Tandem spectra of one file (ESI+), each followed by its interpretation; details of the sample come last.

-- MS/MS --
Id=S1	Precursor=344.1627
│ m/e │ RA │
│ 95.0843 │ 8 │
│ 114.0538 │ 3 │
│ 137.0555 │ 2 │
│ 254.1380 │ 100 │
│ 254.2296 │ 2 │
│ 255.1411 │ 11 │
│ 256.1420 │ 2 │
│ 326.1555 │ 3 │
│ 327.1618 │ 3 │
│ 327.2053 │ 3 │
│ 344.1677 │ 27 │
Ranked ion formulas (unconfirmed): C18H22N3O4+ (69% of fragment height); C15H26N3O4S+ (80% of fragment height). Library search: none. Eluted at 178 s.

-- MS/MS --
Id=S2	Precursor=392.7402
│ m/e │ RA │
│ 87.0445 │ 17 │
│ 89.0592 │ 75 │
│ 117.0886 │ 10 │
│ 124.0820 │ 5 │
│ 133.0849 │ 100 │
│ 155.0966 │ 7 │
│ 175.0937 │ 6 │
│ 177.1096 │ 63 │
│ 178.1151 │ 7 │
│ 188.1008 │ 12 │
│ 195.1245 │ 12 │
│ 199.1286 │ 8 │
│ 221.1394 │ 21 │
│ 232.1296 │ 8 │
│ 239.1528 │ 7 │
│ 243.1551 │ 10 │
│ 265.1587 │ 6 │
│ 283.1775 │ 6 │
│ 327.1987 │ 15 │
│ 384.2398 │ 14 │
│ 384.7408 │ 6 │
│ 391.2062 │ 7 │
Low-mass fragments fit 89.0592 C4H9O2+, 87.0445 C4H7O2+. Possible markers: 89.0592 (polyethylene glycol unit). No formula scored well. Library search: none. Eluted at 193 s.

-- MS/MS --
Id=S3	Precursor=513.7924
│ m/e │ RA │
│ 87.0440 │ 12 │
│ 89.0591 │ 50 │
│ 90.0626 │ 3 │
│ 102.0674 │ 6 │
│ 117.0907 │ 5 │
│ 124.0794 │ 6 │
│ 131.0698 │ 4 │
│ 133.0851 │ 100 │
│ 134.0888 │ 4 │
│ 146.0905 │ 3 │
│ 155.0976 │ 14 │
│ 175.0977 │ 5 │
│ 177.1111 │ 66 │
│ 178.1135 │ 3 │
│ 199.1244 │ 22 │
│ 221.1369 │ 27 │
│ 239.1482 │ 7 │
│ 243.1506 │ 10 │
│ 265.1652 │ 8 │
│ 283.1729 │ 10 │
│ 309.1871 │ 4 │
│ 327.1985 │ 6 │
Low-mass fragments fit 89.0591 C4H9O2+, 87.0440 C4H7O2+. Possible markers: 89.0591 (polyethylene glycol unit). No formula scored well. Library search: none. Eluted at 209 s.

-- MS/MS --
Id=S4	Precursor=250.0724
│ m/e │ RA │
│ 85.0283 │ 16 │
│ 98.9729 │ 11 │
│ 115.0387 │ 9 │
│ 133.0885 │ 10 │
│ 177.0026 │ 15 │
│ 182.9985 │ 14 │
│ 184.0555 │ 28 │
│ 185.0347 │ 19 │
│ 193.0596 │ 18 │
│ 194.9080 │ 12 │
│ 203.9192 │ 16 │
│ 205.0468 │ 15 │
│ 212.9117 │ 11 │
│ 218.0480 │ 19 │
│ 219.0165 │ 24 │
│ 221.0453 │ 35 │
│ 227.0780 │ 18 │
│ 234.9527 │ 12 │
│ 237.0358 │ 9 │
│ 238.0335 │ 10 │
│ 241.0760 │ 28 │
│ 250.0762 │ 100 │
Precursor loses CH4O to 218.0480. No formula scored well. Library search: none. Eluted at 155 s.

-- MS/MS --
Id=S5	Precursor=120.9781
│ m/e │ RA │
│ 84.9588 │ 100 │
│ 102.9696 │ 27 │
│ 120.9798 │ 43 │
Likely inorganic or metal-containing ion. This scan alone may not settle the call. Eluted at 160 s.

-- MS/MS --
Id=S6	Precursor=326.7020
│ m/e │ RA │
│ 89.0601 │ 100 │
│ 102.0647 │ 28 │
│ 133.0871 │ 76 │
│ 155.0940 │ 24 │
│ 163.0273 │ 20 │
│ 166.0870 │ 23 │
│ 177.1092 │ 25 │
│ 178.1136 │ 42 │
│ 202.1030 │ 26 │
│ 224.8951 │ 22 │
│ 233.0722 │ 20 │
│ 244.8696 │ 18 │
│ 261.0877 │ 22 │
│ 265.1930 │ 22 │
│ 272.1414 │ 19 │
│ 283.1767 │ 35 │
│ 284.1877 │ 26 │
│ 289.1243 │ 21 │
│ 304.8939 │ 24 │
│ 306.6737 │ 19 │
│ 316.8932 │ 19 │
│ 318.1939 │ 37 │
Low-mass fragments fit 102.0647 C3H8N3O+, 89.0601 C4H9O2+. Possible markers: 89.0601 (polyethylene glycol unit). No formula scored well. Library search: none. Eluted at 182 s.

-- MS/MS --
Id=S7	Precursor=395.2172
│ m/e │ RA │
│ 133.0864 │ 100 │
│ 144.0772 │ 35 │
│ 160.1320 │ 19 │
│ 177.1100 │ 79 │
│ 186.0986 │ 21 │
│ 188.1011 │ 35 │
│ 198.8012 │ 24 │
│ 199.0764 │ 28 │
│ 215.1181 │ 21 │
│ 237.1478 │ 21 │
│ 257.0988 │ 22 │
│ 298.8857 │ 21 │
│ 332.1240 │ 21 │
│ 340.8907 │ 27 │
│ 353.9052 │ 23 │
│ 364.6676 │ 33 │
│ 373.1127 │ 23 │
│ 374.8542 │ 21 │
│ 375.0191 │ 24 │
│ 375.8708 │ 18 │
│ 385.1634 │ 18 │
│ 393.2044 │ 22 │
[M+H]+ of C21H26N6O2; a weak lead is Quisinostat, Cn1cc(CNCC2CCN(c3ncc(C(=O)NO)cn3)CC2)c2ccccc21 or something close to it. This scan alone may not settle the call. Eluted at 194 s.
Assigned peaks: 144.0772: C5H10N3O2+; 186.0986: C6H12N5O2+; 199.0764: C13H11O2+ loss of C8H16N6; 215.1181: C13H15N2O+ loss of C8H12N4O; 237.1478: C10H17N6O+ loss of C11H10O
Ranked candidates for C21H26N6O2 [M+H]+: 0.35 Quisinostat, Cn1cc(CNCC2CCN(c3ncc(C(=O)NO)cn3)CC2)c2ccccc21; 0.65 not listed

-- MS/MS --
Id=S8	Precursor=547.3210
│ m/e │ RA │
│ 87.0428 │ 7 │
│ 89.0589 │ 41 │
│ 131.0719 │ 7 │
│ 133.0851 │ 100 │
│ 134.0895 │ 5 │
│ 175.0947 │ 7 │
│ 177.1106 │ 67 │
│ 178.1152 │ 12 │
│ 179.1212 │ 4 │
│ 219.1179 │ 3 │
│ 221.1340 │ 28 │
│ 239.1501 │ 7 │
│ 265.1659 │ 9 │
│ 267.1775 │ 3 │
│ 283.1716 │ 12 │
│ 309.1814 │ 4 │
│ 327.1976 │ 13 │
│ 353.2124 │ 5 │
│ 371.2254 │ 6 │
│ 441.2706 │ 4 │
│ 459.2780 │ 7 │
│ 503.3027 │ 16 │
Low-mass fragments fit 89.0589 C4H9O2+, 87.0428 C4H7O2+. Possible markers: 89.0589 (polyethylene glycol unit). No formula scored well. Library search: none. Eluted at 171 s.

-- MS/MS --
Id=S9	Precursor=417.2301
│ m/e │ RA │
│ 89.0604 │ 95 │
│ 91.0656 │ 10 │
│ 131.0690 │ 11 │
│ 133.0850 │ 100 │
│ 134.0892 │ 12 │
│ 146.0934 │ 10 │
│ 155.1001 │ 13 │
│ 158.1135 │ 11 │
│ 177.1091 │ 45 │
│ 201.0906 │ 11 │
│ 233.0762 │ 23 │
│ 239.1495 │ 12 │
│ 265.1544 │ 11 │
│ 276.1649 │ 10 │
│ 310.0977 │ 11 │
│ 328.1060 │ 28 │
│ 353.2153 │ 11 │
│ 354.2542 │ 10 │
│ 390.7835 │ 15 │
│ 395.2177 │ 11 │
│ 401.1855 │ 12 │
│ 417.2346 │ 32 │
Precursor loses CH2O2 + H2O to 353.2153. Low-mass fragments fit 89.0604 C4H9O2+. Possible markers: 89.0604 (polyethylene glycol unit). No formula scored well. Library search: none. Eluted at 197 s.

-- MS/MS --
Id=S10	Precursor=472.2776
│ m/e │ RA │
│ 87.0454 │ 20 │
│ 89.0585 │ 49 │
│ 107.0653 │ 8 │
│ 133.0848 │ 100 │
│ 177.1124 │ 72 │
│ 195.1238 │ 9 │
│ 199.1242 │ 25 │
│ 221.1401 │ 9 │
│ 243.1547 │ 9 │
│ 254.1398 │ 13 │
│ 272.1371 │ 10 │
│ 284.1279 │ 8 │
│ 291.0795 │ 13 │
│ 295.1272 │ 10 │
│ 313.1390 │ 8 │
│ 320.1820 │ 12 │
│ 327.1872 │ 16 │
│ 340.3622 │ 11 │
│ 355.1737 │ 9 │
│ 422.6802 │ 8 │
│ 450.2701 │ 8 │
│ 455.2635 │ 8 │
Ion formula probably C20H42NO11+. Eluted at 206 s.
Assigned peaks: 87.0454: C4H7O2+; 89.0585: C4H9O2+; 133.0848: C6H13O3+; 177.1124: C8H17O4+; 195.1238: C8H19O5+; 221.1401: C10H21O5+; 254.1398: C13H20NO4+; 272.1371: C9H22NO8+; 355.1737: C18H27O7+ loss of C2H15NO4

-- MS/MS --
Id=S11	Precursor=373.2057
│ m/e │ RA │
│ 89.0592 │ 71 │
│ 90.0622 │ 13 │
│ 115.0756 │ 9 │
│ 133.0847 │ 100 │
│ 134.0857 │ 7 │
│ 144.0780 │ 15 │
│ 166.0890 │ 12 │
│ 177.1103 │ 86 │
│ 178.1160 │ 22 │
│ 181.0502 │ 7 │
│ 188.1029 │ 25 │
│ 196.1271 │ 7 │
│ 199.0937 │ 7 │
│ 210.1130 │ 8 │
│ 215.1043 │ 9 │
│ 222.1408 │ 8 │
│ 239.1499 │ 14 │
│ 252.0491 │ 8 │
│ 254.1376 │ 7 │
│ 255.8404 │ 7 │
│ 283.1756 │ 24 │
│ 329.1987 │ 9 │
Ion formula probably C15H33O10+. This scan alone may not settle the call. Eluted at 190 s.
Assigned peaks: 89.0592: C4H9O2+; 115.0756: C6H11O2+; 133.0847: C6H13O3+; 177.1103: C8H17O4+ loss of C7H16O6; 181.0502: C9H9O4+ loss of C6H24O6; 239.1499: C10H23O6+ loss of C5H10O4; 283.1756: C12H27O7+ loss of C3H6O3

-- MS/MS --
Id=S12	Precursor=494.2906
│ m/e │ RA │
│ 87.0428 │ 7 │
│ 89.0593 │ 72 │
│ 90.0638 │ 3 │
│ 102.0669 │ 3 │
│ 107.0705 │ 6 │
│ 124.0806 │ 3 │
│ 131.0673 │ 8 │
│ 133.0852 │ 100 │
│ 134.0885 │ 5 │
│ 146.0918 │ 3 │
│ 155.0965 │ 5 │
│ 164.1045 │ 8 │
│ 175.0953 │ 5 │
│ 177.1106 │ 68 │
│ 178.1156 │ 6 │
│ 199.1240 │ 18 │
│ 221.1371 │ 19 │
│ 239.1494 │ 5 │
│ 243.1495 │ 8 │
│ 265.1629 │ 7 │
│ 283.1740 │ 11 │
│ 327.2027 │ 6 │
Low-mass fragments fit 89.0593 C4H9O2+, 87.0428 C4H7O2+. Possible markers: 89.0593 (polyethylene glycol unit). No formula scored well. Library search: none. Eluted at 207 s.

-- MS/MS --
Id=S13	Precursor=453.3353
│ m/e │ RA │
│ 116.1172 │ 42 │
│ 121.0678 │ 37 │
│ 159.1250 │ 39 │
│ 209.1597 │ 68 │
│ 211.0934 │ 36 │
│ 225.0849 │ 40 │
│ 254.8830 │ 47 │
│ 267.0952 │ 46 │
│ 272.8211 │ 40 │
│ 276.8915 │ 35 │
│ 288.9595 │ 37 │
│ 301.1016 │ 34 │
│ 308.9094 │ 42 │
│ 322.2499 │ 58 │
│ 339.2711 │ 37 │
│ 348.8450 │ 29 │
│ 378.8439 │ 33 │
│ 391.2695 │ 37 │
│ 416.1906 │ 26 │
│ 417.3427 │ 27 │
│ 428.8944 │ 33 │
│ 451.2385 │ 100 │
Low-mass fragments fit 116.1172 C5H14N3+. No formula scored well. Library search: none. Eluted at 171 s.

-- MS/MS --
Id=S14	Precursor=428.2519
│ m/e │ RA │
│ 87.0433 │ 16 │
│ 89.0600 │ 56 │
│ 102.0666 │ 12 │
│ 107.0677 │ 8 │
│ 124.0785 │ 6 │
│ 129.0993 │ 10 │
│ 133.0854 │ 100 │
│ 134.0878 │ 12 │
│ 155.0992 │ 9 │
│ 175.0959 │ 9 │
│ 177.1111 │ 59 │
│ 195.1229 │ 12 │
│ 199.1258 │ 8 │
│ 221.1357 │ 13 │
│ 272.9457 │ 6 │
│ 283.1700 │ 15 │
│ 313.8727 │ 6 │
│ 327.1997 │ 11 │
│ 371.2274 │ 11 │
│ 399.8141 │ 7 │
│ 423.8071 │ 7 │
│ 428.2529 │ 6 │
Low-mass fragments fit 89.0600 C4H9O2+, 87.0433 C4H7O2+. Possible markers: 89.0600 (polyethylene glycol unit). No formula scored well. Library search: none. Eluted at 200 s.

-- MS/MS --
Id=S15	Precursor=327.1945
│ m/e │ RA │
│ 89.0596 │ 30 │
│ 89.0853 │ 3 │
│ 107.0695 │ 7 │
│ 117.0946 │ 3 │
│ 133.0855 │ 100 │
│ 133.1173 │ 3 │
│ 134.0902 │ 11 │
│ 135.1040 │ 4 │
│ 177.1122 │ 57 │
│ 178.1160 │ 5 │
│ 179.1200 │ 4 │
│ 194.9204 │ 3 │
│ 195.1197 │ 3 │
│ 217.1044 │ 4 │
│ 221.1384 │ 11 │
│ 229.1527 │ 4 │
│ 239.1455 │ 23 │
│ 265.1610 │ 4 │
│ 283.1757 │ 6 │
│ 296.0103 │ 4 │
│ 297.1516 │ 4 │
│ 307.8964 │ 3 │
Low-mass fragments fit 107.0695 C4H11O3+, 89.0596 C4H9O2+. Possible markers: 89.0596 (polyethylene glycol unit). No formula scored well. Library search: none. Eluted at 141 s.

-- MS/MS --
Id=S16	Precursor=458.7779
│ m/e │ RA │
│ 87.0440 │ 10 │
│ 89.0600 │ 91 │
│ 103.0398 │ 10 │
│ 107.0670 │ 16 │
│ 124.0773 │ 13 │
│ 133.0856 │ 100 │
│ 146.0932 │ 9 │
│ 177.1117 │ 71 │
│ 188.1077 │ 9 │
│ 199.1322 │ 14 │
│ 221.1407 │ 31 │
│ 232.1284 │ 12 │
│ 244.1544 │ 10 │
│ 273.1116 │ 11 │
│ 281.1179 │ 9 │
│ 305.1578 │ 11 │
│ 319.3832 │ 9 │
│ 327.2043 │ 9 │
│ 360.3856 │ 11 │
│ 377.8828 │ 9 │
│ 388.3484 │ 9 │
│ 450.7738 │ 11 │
Low-mass fragments fit 89.0600 C4H9O2+, 87.0440 C4H7O2+. Possible markers: 89.0600 (polyethylene glycol unit). No formula scored well. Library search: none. Eluted at 203 s.

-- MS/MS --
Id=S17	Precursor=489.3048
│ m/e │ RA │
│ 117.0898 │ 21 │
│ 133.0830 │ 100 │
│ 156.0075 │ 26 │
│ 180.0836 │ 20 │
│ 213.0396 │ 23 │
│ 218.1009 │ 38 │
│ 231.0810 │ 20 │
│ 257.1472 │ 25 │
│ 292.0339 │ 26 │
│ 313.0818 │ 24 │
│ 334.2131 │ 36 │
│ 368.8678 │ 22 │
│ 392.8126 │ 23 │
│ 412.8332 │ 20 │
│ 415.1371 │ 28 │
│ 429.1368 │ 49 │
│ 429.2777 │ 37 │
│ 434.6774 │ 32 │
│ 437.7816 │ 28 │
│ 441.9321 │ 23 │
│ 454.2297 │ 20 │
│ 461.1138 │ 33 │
Ion formula probably C20H45N2O11+. This ion alone may not settle the call. Eluted at 206 s.

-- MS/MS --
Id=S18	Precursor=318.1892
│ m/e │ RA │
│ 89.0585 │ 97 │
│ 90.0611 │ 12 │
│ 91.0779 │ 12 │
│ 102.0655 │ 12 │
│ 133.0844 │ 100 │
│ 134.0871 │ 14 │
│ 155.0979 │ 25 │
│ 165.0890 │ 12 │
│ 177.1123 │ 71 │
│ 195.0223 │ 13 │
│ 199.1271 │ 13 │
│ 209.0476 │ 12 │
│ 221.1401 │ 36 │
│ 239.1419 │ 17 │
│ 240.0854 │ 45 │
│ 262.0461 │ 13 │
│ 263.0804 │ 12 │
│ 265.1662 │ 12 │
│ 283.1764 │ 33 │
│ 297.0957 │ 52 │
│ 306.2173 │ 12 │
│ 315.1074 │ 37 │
Low-mass fragments fit 89.0585 C4H9O2+. Possible markers: 89.0585 (polyethylene glycol unit). Ranked ion formulas (unconfirmed): C15H28NO6+ (42% of fragment height). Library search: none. Eluted at 182 s.

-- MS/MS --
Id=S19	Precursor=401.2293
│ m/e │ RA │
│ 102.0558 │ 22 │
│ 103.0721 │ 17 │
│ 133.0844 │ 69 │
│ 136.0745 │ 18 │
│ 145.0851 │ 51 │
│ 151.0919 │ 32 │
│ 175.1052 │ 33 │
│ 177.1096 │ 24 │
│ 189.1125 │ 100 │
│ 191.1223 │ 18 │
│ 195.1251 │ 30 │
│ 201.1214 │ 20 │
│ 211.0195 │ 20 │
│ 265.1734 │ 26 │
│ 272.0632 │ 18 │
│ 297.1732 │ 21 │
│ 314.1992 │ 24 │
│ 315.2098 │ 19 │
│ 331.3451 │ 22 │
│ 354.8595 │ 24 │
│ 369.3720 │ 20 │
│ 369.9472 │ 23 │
Low-mass fragments fit 102.0558 C4H8NO2+. No formula scored well. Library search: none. Eluted at 142 s.

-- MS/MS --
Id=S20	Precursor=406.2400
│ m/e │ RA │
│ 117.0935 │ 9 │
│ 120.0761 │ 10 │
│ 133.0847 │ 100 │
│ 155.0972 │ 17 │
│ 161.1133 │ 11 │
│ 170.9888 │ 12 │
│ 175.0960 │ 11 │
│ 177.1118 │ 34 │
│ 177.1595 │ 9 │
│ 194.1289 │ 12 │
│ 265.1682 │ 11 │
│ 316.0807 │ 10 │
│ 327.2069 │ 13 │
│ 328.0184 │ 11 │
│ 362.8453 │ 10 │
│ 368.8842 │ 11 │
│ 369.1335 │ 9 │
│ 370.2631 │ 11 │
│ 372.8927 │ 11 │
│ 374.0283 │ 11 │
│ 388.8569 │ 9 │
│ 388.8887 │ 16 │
Precursor loses HCl to 370.2631. No formula scored well. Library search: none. Eluted at 197 s.

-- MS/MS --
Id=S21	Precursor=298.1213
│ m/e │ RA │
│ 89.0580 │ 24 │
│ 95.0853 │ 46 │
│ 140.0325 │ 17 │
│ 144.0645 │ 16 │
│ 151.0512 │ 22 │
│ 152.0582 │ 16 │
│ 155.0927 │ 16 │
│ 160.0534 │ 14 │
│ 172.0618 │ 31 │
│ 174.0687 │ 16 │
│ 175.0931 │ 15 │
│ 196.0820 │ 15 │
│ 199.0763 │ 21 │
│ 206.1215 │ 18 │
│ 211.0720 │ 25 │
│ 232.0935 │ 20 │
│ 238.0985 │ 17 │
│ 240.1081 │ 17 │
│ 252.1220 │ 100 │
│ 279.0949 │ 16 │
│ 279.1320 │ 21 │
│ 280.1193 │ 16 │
Precursor loses C2H4O2 to 238.0985. Low-mass fragments fit 89.0580 C4H9O2+. Possible markers: 89.0580 (polyethylene glycol unit). Ranked ion formulas (unconfirmed): C14H21NO4P+ (68% of fragment height). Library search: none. Eluted at 199 s.

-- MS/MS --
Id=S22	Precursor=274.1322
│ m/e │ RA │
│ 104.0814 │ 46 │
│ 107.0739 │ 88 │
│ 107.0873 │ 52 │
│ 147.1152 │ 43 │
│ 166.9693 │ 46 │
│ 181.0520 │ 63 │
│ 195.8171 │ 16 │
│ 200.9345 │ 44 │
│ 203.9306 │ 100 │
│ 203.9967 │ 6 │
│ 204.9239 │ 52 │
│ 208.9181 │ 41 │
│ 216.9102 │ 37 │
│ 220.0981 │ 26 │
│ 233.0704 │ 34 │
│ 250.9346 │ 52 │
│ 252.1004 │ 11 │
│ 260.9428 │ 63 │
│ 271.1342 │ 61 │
Low-mass fragments fit 107.0873 C8H11+, 104.0814 C3H10N3O+. No formula scored well. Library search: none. Eluted at 169 s.

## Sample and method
Sample origin: Homo sapiens
Instrument: maXis
Sample: extract: ethanol-water 1:1; clinical group: healthy; material: facial skin swab; method: C18 reverse phase, ESI positive, maXis
Study: Shiseido skin samples
